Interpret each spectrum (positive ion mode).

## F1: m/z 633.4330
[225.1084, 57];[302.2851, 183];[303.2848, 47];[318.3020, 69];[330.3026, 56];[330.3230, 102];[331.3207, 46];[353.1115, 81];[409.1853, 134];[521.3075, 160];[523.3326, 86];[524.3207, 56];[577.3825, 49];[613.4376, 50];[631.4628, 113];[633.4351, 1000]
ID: Tentative composition C35H62NaO8+. This scan alone may not settle the call. Elutes at 11.3 min.

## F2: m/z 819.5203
[259.0949, 87];[261.1143, 49] "C15H17O4+";[265.1062, 68];[277.1082, 62] "C15H17O5+";[283.1203, 85] "C14H19O6+";[287.0895, 103] "C14H16NaO5+";[305.1029, 218] "C16H17O6+";[306.1036, 62];[323.1162, 227];[324.1159, 55];[325.1255, 56];[379.1791, 67];[647.3817, 86] "C34H56NaO10+";[699.4842, 55];[701.4968, 54];[756.5388, 53];[759.4997, 96] "C42H72NaO10+ (loss of C2H4O2)";[760.5092, 60];[761.5186, 78];[816.5599, 303];[817.5664, 270];[819.5237, 1000] "precursor"
ID: Ion C44H76NaO12+, likely [M+Na]+ of C44H76O12; structure open. (p = 0.75). Elutes at 11.3 min.

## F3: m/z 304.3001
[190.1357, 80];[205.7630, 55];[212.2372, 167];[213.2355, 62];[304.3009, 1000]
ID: Ion formula C21H38N+; adduct and structure open. Elutes at 11.4 min.

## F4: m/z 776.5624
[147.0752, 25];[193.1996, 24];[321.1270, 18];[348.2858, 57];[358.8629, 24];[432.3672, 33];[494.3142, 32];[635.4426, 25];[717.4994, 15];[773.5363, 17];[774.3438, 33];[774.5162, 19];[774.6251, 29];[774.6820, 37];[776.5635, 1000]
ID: Tentative composition C45H79NO7P+. This scan alone may not settle the call. Elutes at 11.4 min.

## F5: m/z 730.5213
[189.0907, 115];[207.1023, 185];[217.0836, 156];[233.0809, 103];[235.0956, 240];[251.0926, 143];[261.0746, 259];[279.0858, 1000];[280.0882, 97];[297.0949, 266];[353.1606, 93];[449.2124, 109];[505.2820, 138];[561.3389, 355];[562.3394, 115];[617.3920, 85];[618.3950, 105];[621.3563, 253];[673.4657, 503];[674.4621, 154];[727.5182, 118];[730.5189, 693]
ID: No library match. Ranked ion formulas (unconfirmed): C36H77NO11P+ (score 0.09, explains 85%). Precursor loses C4H8 to 674.4621. Elutes at 11.4 min.

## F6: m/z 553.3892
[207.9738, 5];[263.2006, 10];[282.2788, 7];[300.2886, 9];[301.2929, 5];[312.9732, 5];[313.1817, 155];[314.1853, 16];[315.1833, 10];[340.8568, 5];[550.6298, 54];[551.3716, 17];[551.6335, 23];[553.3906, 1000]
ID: Tentative composition C30H58NaO5S+. (p = 0.71). Elutes at 11.4 min.
Candidates for C30H58O5S [M+Na]+, with the chance of each: Didodecyl 3,3'-sulphinylbispropionate, CCCCCCCCCCCCOC(=O)CC[S+]([O-])CCC(=O)OCCCCCCCCCCCC (0.37); not listed (0.63)

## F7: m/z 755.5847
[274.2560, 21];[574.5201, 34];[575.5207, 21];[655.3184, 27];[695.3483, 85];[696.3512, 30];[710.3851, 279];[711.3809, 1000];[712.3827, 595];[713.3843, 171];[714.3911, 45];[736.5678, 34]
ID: Tentative composition C43H80NO9+. What was isolated is the M+1 isotope of that ion. Elutes at 11.4 min.

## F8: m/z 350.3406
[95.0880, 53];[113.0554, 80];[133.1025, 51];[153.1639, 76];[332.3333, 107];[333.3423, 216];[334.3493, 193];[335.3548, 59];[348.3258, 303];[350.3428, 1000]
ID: Tentative composition C23H44NO+. Elutes at 11.6 min.

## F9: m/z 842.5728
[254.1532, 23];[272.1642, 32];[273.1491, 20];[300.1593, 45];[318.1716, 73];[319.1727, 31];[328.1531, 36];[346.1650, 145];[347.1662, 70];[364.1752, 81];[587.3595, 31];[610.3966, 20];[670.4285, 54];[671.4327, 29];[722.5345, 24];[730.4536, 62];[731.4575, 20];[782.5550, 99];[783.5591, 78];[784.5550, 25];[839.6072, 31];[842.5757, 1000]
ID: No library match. No formula scored well. Precursor loses C2H4O2 to 782.5550. Elutes at 11.7 min.

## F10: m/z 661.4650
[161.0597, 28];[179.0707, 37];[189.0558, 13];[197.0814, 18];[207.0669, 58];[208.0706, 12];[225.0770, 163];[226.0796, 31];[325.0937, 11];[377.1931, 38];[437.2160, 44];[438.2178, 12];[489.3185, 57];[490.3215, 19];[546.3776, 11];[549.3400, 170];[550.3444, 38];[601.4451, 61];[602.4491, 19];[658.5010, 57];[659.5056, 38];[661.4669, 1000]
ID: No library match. Ranked ion formulas (unconfirmed): C37H66NaO8+ (score 0.16, explains 80%). Precursor loses C2H4O2 to 601.4451. Elutes at 11.7 min.

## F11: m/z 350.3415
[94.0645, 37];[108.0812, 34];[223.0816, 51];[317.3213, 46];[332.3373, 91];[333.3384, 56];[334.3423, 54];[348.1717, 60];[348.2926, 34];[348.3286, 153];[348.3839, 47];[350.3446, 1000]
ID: Tentative composition C23H44NO+. Elutes at 11.7 min.

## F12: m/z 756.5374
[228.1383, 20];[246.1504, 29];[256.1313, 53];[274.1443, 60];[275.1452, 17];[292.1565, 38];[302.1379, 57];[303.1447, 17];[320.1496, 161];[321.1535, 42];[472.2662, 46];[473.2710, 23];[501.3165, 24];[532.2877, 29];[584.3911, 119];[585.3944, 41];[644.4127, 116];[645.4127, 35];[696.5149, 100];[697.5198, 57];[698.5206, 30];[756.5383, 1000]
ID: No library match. No formula scored well. Precursor loses C2H4O2 to 696.5149. Elutes at 11.8 min.

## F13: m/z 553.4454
[109.0634, 242];[137.0578, 149];[153.0575, 160];[181.0496, 1000] "C9H9O4+";[182.0525, 237];[199.0608, 861] "C9H11O5+";[200.0635, 141];[252.2659, 64];[282.2822, 53];[311.1864, 143] "C17H27O5+";[312.1884, 99];[313.1933, 57];[320.2928, 61];[425.1029, 84];[550.6284, 306];[551.6290, 358];[551.8920, 56]
ID: Tentative composition C33H61O6+. Another ion of the same compound would help confirm this. (p = 0.71). Elutes at 12.0 min.

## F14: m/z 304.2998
[76.9026, 27];[91.0550, 70] "C7H7+";[212.2366, 163] "C14H30N+ (loss of C7H8)";[213.2408, 43];[214.2502, 36];[217.0949, 37];[304.3010, 1000] "precursor"
ID: Ion formula C21H38N+; adduct and structure open. Class: Benzene and substituted derivatives. This scan alone may not settle the call. (p = 0.96). Elutes at 12.1 min.

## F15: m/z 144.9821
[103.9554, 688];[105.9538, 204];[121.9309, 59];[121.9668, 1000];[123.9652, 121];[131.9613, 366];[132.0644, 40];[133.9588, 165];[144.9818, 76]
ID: Reads as inorganic or metal-containing ion. (p = 0.80). Elutes at 12.1 min.

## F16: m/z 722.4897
[383.1442, 109];[439.2028, 210] "C26H32O4P+";[495.2676, 417] "C30H40O4P+";[496.2682, 260];[497.2706, 46];[497.3033, 46];[551.3264, 378] "C34H48O4P+";[552.3399, 53];[607.3931, 88] "C38H56O4P+";[608.3975, 71];[663.4557, 1000] "C42H64O4P+ (loss of C2H5NO)";[664.4588, 443];[665.4663, 127] "C42H66O4P+ (loss of C2H3NO)";[685.4385, 241];[686.4386, 57]
ID: Tentative composition C44H69NO5P+. (p = 0.58). Elutes at 12.7 min.

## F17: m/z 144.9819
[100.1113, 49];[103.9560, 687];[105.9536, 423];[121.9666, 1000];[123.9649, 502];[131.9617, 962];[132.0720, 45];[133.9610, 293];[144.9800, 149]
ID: Reads as inorganic or metal-containing ion. (p = 0.80). Elutes at 13.3 min.

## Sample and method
Source: Tunicata
MS platform: Bruker Maxis qTOF
Preparation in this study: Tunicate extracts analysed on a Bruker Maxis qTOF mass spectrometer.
Setting: South Africa marine collection
Material: tunicate extract
Method: Bruker Maxis qTOF
Dataset: South African Tunicate Collection
MassIVE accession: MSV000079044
